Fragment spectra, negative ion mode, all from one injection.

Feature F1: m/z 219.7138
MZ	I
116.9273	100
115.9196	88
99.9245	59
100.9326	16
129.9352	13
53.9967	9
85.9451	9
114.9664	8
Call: Reads as inorganic or metal-containing ion. Eluted at 2.9 min. Energy setting: 30.

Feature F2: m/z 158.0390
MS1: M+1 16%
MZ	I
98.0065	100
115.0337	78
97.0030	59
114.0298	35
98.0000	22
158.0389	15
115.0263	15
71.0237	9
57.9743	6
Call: Tentative composition C4H5N4O3-. The selected precursor is its M+1 isotope peak. Eluted at 5.6 min. Energy setting: 30.

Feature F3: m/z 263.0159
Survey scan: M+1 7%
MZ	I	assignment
61.9870	100
112.9869	17	C4HO4-
99.0076	14	C4H3O3-
173.0084	11	C6H5O6-
117.0183	9	C4H5O4-
111.0076	5	C5H3O3-
Call: Tentative composition C7H7N2O9-. Eluted at 4.0 min. Energy setting: 30.

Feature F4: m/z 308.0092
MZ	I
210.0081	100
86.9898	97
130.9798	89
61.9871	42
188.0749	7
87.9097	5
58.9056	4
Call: Formula: undetermined. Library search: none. Eluted at 2.4 min. Energy setting: 30.

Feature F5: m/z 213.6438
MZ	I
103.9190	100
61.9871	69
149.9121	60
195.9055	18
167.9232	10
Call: Reads as inorganic or metal-containing ion. Eluted at 2.8 min. Energy setting: 30.

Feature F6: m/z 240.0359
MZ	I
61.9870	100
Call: Tentative formulas, best first: C6H10NO9- (score 0.60, explains 64%). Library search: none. Eluted at 4.0 min. Energy setting: 30.

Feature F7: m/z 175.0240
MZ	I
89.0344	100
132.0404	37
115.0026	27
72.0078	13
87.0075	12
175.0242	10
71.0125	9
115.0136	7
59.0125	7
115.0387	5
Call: Tentative composition C6H7O6-. Possibly formed in the source. Some main peaks are unassigned, so the spectrum may be mixed. The spectrum may be mixed. Eluted at 8.6 min. Energy setting: 30.

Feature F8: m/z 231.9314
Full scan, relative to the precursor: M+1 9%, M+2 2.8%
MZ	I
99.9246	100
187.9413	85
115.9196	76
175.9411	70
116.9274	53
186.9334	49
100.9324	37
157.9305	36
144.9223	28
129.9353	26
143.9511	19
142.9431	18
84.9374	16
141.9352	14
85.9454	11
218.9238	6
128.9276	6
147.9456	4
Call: Reads as inorganic or metal-containing ion. Eluted at 8.1 min. Energy setting: 30.

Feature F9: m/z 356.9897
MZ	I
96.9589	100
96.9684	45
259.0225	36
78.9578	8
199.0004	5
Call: Reads as inorganic or metal-containing ion. The spectrum may be mixed. Eluted at 9.7 min. Energy setting: 30.

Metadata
Source: Arabidopsis thaliana
Mass spectrometer: Thermo Q Exactive HF hybrid Orbitrap
Method: HILIC amide, negative mode
Material: plant tissue
Project: Arabidopsis Nit1 knockout metabolomics
